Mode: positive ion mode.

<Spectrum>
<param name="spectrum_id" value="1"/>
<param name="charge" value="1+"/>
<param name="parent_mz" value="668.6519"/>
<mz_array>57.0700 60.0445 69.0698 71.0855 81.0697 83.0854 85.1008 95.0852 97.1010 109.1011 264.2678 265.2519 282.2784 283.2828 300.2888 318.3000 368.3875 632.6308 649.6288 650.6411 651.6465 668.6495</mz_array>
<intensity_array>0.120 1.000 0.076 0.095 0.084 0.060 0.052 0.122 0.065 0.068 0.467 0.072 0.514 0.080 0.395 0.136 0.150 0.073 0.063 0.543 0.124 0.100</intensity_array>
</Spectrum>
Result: Likely the lipid Cer 42:0;O3 (C42H85NO4, [M+H]+). Estimated probability 0.73. RT 11.5 min.
Fragment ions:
  m/z 57.0700 C4H9+
  m/z 60.0445 C2H6NO+
  m/z 69.0698 C5H9+
  m/z 71.0855 C5H11+
  m/z 81.0697 C6H9+
  m/z 83.0854 C6H11+
  m/z 85.1008 C6H13+
  m/z 95.0852 C7H11+
  m/z 97.1010 C7H13+
  m/z 109.1011 C8H13+
  m/z 264.2678 C18H34N+
  m/z 265.2519 C18H33O+
  m/z 282.2784 C18H36NO+
  m/z 300.2888 C18H38NO2+
  m/z 318.3000 C18H40NO3+
  m/z 368.3875 C24H50NO+
  m/z 632.6308 C42H82NO2+ (loss of 2 H2O)
  m/z 650.6411 C42H84NO3+ (loss of H2O)
  m/z 668.6495 C42H86NO4+ precursor

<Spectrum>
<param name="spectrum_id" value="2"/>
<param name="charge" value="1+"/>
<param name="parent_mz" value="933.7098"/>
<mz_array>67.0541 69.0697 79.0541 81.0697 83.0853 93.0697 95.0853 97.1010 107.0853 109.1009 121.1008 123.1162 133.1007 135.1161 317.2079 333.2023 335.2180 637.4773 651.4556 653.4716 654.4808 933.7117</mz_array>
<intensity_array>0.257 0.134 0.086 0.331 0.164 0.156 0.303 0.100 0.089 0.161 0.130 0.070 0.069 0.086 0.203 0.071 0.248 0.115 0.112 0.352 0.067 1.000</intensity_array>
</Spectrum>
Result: Tentative composition C57H98NaO8+. RT 11.5 min.
Fragment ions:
  m/z 67.0541 C5H7+
  m/z 69.0697 C5H9+
  m/z 79.0541 C6H7+
  m/z 81.0697 C6H9+
  m/z 83.0853 C6H11+
  m/z 93.0697 C7H9+
  m/z 95.0853 C7H11+
  m/z 97.1010 C7H13+
  m/z 107.0853 C8H11+
  m/z 109.1009 C8H13+
  m/z 123.1162 C9H15+
  m/z 133.1007 C10H13+
  m/z 135.1161 C10H15+
  m/z 317.2079 C18H30NaO3+
  m/z 333.2023 C18H30NaO4+
  m/z 335.2180 C18H32NaO4+
  m/z 637.4773 C39H66NaO5+
  m/z 651.4556 C39H64NaO6+
  m/z 653.4716 C39H66NaO6+
  m/z 654.4808 C39H67NaO6+•
  m/z 933.7117 C57H98NaO8+ precursor

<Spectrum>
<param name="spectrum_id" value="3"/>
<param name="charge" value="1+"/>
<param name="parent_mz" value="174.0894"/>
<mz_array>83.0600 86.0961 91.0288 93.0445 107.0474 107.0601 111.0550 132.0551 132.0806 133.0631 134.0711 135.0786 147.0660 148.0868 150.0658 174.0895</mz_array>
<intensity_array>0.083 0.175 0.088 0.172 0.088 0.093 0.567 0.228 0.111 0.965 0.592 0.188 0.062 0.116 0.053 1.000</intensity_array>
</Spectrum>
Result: Fragments with one fitting formula: 147.0660 C7H7N4+, 134.0711 C7H8N3+, 132.0806 C9H10N+, 132.0551 C7H6N3+, 107.0601 C6H7N2+, 86.0961 C5H12N+. Commonly read as 86.0961 (leucine or isoleucine immonium), though other structures fit. RT 11.7 min.

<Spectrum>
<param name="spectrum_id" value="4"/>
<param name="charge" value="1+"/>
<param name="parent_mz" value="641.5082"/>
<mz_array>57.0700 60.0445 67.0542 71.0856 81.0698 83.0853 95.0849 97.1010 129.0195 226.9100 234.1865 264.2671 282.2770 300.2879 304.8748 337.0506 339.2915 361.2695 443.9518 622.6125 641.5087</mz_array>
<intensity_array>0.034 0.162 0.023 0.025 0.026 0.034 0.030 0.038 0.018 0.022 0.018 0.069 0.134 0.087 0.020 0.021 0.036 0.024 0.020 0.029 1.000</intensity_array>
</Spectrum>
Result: Tentative composition C39H70NaO5+. Another ion of the same compound would help confirm this. RT 11.7 min.

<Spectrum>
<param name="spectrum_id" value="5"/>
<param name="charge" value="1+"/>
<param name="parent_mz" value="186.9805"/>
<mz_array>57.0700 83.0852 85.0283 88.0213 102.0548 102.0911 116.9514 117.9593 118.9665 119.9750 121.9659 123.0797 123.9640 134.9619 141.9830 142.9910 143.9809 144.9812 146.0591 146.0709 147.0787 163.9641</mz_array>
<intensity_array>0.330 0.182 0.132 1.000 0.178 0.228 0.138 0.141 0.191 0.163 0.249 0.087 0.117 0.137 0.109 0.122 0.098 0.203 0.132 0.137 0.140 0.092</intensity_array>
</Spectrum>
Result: Losses from the precursor: CO2 to 142.9910. RT 11.5 min.

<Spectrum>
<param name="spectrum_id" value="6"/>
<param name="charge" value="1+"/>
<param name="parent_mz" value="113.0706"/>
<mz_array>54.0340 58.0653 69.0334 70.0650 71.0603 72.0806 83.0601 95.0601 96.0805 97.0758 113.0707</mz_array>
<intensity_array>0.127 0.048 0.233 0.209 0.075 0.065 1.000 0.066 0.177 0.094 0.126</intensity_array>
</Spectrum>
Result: C5H9N2O+; most likely C5H8N2O as [M+H]+. No structure assigned. Estimated probability 0.76. RT 11.6 min.
Fragment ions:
  m/z 54.0340 C3H4N+ (loss of C2H5NO)
  m/z 58.0653 C3H8N+ (loss of C2HNO)
  m/z 69.0334 C4H5O+ (loss of CH4N2)
  m/z 70.0650 C4H8N+ (loss of HNCO)
  m/z 71.0603 C3H7N2+ (loss of C2H2O)
  m/z 83.0601 C4H7N2+ (loss of CH2O)
  m/z 95.0601 C5H7N2+ (loss of H2O)
  m/z 113.0707 C5H9N2O+ precursor

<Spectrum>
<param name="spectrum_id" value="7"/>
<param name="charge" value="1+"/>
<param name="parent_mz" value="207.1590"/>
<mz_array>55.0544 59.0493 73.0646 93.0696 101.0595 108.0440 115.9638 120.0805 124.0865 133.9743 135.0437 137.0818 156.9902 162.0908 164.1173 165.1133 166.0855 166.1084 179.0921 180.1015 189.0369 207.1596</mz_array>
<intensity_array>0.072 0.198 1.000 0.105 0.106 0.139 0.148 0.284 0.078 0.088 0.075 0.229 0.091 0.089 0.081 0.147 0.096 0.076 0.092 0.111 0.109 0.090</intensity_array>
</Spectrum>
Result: Losses from the precursor: C3H6 to 165.1133. Fragments with one fitting formula: 165.1133 C8H13N4+, 164.1173 C9H14N3+, 137.0818 C6H9N4+, 124.0865 C6H10N3+, 120.0805 C8H10N+, 73.0646 C4H9O+, 59.0493 C3H7O+. Commonly read as 120.0805 (phenylalanine immonium), though other structures fit. Tentative formulas, best first: C10H23O4+ 0.08. RT 11.7 min.

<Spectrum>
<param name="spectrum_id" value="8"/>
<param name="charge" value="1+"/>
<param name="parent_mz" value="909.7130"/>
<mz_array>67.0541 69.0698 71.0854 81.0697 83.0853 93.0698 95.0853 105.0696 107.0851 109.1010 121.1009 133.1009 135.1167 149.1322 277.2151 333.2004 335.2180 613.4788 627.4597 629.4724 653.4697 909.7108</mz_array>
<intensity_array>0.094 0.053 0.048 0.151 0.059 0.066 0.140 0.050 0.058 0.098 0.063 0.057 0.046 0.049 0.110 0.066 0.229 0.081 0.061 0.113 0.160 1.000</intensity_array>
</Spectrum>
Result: Tentative composition C55H98NaO8+. RT 11.6 min.
Fragment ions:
  m/z 67.0541 C5H7+
  m/z 69.0698 C5H9+
  m/z 71.0854 C5H11+
  m/z 81.0697 C6H9+
  m/z 83.0853 C6H11+
  m/z 93.0698 C7H9+
  m/z 95.0853 C7H11+
  m/z 105.0696 C8H9+
  m/z 107.0851 C8H11+
  m/z 109.1010 C8H13+
  m/z 133.1009 C10H13+
  m/z 135.1167 C10H15+
  m/z 149.1322 C11H17+
  m/z 277.2151 C18H29O2+
  m/z 335.2180 C18H32NaO4+
  m/z 629.4724 C37H66NaO6+
  m/z 909.7108 C55H98NaO8+ precursor

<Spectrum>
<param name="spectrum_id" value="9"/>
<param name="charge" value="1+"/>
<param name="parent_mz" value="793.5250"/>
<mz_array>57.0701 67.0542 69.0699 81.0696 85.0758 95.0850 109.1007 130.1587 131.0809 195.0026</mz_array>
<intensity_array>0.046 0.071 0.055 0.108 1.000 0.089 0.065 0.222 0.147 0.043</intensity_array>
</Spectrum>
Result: Fragments with one fitting formula: 131.0809 C5H11N2O2+, 130.1587 C8H20N+, 109.1007 C8H13+, 95.0850 C7H11+, 85.0758 C4H9N2+, 81.0696 C6H9+, 69.0699 C5H9+, 67.0542 C5H7+. RT 11.5 min.

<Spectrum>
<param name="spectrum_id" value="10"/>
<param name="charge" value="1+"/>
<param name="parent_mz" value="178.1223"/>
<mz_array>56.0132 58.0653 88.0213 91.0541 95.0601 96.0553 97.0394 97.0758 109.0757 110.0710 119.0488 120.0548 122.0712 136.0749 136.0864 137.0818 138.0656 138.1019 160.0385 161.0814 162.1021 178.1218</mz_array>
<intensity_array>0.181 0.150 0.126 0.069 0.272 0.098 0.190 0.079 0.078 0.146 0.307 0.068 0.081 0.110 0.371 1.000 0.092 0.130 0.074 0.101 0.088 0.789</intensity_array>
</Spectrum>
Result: Tentative composition C11H16NO+. RT 11.6 min.

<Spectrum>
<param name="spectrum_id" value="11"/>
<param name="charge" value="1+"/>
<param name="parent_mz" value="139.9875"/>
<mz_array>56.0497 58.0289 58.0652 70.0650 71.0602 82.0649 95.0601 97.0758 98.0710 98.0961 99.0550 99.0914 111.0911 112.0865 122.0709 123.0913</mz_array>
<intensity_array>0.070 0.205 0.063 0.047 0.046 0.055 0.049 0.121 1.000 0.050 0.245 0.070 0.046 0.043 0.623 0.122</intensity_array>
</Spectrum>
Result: No confident match or formula. RT 11.6 min.

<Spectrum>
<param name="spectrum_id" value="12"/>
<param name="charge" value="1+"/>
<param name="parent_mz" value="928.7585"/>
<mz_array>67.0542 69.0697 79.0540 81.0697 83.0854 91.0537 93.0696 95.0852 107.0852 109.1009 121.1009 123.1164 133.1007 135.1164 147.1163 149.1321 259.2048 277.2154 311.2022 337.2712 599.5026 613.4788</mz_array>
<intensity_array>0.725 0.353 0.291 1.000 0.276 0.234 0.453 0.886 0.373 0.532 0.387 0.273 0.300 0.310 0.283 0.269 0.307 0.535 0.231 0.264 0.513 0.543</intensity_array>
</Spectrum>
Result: Tentative composition C57H102NO8+. RT 11.5 min.
Fragment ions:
  m/z 67.0542 C5H7+
  m/z 69.0697 C5H9+
  m/z 79.0540 C6H7+
  m/z 81.0697 C6H9+
  m/z 83.0854 C6H11+
  m/z 91.0537 C7H7+
  m/z 93.0696 C7H9+
  m/z 95.0852 C7H11+
  m/z 107.0852 C8H11+
  m/z 109.1009 C8H13+
  m/z 123.1164 C9H15+
  m/z 133.1007 C10H13+
  m/z 135.1164 C10H15+
  m/z 147.1163 C11H15+
  m/z 149.1321 C11H17+
  m/z 259.2048 C18H27O+
  m/z 277.2154 C18H29O2+
  m/z 599.5026 C39H67O4+
  m/z 613.4788 C39H65O5+

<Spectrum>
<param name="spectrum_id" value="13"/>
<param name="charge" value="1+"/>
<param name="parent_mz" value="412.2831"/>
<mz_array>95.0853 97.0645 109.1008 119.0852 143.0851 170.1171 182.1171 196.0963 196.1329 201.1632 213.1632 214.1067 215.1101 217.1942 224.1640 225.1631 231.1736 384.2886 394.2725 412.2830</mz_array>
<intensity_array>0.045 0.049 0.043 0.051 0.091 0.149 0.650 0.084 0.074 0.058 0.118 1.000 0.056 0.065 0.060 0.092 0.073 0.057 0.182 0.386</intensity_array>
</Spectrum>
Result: The ion is C26H38NO3+. Class: Prenol lipids. Estimated probability 0.99. RT 11.5 min.
Fragment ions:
  m/z 95.0853 C7H11+
  m/z 97.0645 C6H9O+
  m/z 109.1008 C8H13+
  m/z 119.0852 C9H11+
  m/z 143.0851 C11H11+
  m/z 170.1171 C9H16NO2+
  m/z 182.1171 C10H16NO2+
  m/z 196.0963 C10H14NO3+
  m/z 196.1329 C11H18NO2+
  m/z 201.1632 C15H21+
  m/z 213.1632 C16H21+
  m/z 217.1942 C16H25+
  m/z 224.1640 C13H22NO2+
  m/z 225.1631 C17H21+
  m/z 231.1736 C16H23O+
  m/z 384.2886 C25H38NO2+ (loss of CO)
  m/z 394.2725 C26H36NO2+ (loss of H2O)
  m/z 412.2830 C26H38NO3+ precursor

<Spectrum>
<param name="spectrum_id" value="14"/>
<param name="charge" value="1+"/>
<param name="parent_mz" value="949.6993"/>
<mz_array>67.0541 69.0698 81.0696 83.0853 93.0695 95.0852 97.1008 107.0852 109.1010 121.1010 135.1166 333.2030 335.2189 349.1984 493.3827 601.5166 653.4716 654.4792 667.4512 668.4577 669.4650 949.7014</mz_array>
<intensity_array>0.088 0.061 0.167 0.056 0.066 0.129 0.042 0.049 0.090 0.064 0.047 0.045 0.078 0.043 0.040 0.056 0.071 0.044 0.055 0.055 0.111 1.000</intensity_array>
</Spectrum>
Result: Fragments with one fitting formula: 135.1166 C10H15+, 109.1010 C8H13+, 107.0852 C8H11+, 97.1008 C7H13+, 95.0852 C7H11+, 93.0695 C7H9+, 83.0853 C6H11+, 81.0696 C6H9+, 69.0698 C5H9+, 67.0541 C5H7+. RT 11.6 min.

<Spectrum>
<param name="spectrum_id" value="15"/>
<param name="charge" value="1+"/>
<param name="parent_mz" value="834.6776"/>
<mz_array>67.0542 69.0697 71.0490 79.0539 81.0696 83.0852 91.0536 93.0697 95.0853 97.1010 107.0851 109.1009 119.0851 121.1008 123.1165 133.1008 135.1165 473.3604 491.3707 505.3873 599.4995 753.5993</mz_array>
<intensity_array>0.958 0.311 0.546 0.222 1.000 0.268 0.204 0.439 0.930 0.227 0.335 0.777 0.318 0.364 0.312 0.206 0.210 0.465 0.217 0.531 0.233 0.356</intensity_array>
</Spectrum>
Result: Tentative composition C50H92NO8+. Estimated probability 0.56. RT 11.6 min.
Fragment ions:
  m/z 67.0542 C5H7+
  m/z 69.0697 C5H9+
  m/z 71.0490 C4H7O+
  m/z 79.0539 C6H7+
  m/z 81.0696 C6H9+
  m/z 83.0852 C6H11+
  m/z 91.0536 C7H7+
  m/z 93.0697 C7H9+
  m/z 95.0853 C7H11+
  m/z 97.1010 C7H13+
  m/z 107.0851 C8H11+
  m/z 109.1009 C8H13+
  m/z 119.0851 C9H11+
  m/z 123.1165 C9H15+
  m/z 133.1008 C10H13+
  m/z 135.1165 C10H15+
  m/z 473.3604 C30H49O4+
  m/z 491.3707 C30H51O5+
  m/z 505.3873 C31H53O5+
  m/z 599.4995 C39H67O4+
  m/z 753.5993 C48H81O6+ (loss of C2H11NO2)

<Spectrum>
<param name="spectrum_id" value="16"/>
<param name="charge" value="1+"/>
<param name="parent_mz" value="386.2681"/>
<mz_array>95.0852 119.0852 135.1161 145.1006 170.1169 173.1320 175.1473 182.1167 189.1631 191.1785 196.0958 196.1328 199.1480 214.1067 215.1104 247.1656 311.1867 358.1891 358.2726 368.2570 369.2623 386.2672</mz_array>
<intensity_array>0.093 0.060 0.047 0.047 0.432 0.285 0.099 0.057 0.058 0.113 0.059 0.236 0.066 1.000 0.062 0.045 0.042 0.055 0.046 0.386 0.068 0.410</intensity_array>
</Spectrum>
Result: C24H36NO3+; most likely C24H35NO3 as [M+H]+. No structure assigned. Estimated probability 0.92. RT 11.5 min.
Fragment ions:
  m/z 95.0852 C7H11+
  m/z 119.0852 C9H11+
  m/z 135.1161 C10H15+
  m/z 145.1006 C11H13+
  m/z 170.1169 C9H16NO2+
  m/z 173.1320 C13H17+
  m/z 175.1473 C13H19+
  m/z 182.1167 C10H16NO2+
  m/z 189.1631 C14H21+
  m/z 191.1785 C14H23+
  m/z 196.0958 C10H14NO3+
  m/z 196.1328 C11H18NO2+
  m/z 199.1480 C15H19+
  m/z 358.2726 C23H36NO2+ (loss of CO)
  m/z 368.2570 C24H34NO2+ (loss of H2O)
  m/z 386.2672 C24H36NO3+ precursor

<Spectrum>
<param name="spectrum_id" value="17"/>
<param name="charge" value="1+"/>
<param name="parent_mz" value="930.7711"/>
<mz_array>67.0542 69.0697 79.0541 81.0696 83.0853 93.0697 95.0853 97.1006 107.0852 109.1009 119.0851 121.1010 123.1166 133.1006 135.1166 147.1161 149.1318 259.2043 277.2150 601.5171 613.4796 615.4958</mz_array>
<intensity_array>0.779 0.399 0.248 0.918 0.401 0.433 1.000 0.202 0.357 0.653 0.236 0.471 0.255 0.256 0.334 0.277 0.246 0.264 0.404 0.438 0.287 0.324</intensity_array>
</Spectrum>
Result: C57H104NO8+; most likely C57H100O8 as [M+NH4]+. No structure assigned. Estimated probability 0.87. RT 11.7 min.
Fragment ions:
  m/z 67.0542 C5H7+
  m/z 69.0697 C5H9+
  m/z 79.0541 C6H7+
  m/z 81.0696 C6H9+
  m/z 83.0853 C6H11+
  m/z 93.0697 C7H9+
  m/z 95.0853 C7H11+
  m/z 97.1006 C7H13+
  m/z 107.0852 C8H11+
  m/z 109.1009 C8H13+
  m/z 119.0851 C9H11+
  m/z 123.1166 C9H15+
  m/z 133.1006 C10H13+
  m/z 135.1166 C10H15+
  m/z 147.1161 C11H15+
  m/z 149.1318 C11H17+
  m/z 259.2043 C18H27O+
  m/z 277.2150 C18H29O2+
  m/z 601.5171 C39H69O4+
  m/z 613.4796 C39H65O5+
  m/z 615.4958 C39H67O5+

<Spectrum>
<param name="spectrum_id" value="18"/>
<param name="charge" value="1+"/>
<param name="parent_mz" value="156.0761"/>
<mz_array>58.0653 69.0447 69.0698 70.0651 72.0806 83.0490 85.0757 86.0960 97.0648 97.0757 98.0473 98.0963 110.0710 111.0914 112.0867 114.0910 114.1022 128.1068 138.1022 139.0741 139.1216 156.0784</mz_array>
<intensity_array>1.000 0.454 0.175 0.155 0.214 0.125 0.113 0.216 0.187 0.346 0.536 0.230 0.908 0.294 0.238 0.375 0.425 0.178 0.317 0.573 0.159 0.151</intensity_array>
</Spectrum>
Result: [M+H]+ of C6H9N3O2; best candidate, uncertain: histidine, NC(Cc1c[nH]cn1)C(=O)O. Estimated probability 0.58. RT 11.5 min.
Fragment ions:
  m/z 58.0653 C3H8N+ (loss of C3H2N2O2)
  m/z 69.0447 C3H5N2+ (loss of C3H5NO2)
  m/z 69.0698 C5H9+ (loss of CHN3O2)
  m/z 70.0651 C4H8N+ (loss of C2H2N2O2)
  m/z 72.0806 C4H10N+ (loss of C2N2O2)
  m/z 83.0490 C5H7O+ (loss of CH3N3O)
  m/z 85.0757 C4H9N2+ (loss of C2HNO2)
  m/z 97.0757 C5H9N2+ (loss of CHNO2)
  m/z 110.0710 C5H8N3+ (loss of CH2O2)
  m/z 112.0867 C5H10N3+ (loss of CO2)
  m/z 139.0741 C6H9N3O+•
Possible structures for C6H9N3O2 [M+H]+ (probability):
  histidine, NC(Cc1c[nH]cn1)C(=O)O, p=58%
  something else, p=42%

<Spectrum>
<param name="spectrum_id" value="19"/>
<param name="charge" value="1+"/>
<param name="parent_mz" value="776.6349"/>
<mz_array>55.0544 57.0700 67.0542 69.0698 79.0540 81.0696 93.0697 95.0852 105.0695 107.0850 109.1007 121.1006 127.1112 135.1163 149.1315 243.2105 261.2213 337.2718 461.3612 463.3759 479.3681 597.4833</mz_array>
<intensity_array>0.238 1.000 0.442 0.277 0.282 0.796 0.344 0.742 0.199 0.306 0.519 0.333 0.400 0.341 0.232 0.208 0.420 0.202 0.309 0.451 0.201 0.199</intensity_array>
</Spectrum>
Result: Fragments with one fitting formula: 149.1315 C11H17+, 135.1163 C10H15+, 127.1112 C8H15O+, 109.1007 C8H13+, 107.0850 C8H11+, 105.0695 C8H9+, 95.0852 C7H11+, 93.0697 C7H9+, 81.0696 C6H9+, 79.0540 C6H7+, 69.0698 C5H9+, 67.0542 C5H7+, 57.0700 C4H9+, 55.0544 C4H7+. RT 11.7 min.

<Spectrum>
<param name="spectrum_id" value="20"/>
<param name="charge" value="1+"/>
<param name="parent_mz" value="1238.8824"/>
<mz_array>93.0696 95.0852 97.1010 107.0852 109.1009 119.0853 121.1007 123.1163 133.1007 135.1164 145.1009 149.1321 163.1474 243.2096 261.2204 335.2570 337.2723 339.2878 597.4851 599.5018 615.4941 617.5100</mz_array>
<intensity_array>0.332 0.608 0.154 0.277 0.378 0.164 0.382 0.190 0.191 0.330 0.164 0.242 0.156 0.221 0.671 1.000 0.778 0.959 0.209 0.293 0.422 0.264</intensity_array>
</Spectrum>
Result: Fragments with one fitting formula: 163.1474 C12H19+, 149.1321 C11H17+, 145.1009 C11H13+, 135.1164 C10H15+, 133.1007 C10H13+, 123.1163 C9H15+, 119.0853 C9H11+, 109.1009 C8H13+, 107.0852 C8H11+, 97.1010 C7H13+, 95.0852 C7H11+, 93.0696 C7H9+. RT 11.5 min.

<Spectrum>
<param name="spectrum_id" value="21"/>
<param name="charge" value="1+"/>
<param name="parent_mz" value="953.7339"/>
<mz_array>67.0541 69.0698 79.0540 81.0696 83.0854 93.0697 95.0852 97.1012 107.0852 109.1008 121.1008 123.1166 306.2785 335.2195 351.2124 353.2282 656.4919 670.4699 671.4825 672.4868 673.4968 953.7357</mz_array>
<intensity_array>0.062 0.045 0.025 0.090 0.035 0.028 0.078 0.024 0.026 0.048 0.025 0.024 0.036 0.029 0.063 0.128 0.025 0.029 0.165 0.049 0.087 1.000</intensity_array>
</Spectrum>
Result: Tentative composition C57H102NaO9+. RT 11.6 min.
Fragment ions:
  m/z 67.0541 C5H7+
  m/z 69.0698 C5H9+
  m/z 79.0540 C6H7+
  m/z 81.0696 C6H9+
  m/z 83.0854 C6H11+
  m/z 93.0697 C7H9+
  m/z 95.0852 C7H11+
  m/z 97.1012 C7H13+
  m/z 107.0852 C8H11+
  m/z 109.1008 C8H13+
  m/z 123.1166 C9H15+
  m/z 335.2195 C18H32NaO4+
  m/z 351.2124 C18H32NaO5+
  m/z 353.2282 C18H34NaO5+
  m/z 671.4825 C39H68NaO7+
  m/z 953.7357 C57H102NaO9+ precursor

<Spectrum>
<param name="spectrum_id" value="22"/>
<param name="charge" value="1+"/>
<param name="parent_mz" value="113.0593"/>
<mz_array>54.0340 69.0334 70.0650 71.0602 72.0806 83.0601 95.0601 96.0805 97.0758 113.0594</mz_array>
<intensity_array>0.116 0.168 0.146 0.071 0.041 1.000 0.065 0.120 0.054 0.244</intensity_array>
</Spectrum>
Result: Fragments with one fitting formula: 83.0601 C4H7N2+, 71.0602 C3H7N2+, 69.0334 C4H5O+, 54.0340 C3H4N+. RT 11.6 min.

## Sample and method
Organism: Alternaria
Mass spectrometer: Q Exactive
Material: fungal culture extract
Extract: ethyl acetate
Method: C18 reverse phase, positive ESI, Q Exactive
Time: 3 weeks
Title: Chemical and Genetic Fungal Diversity
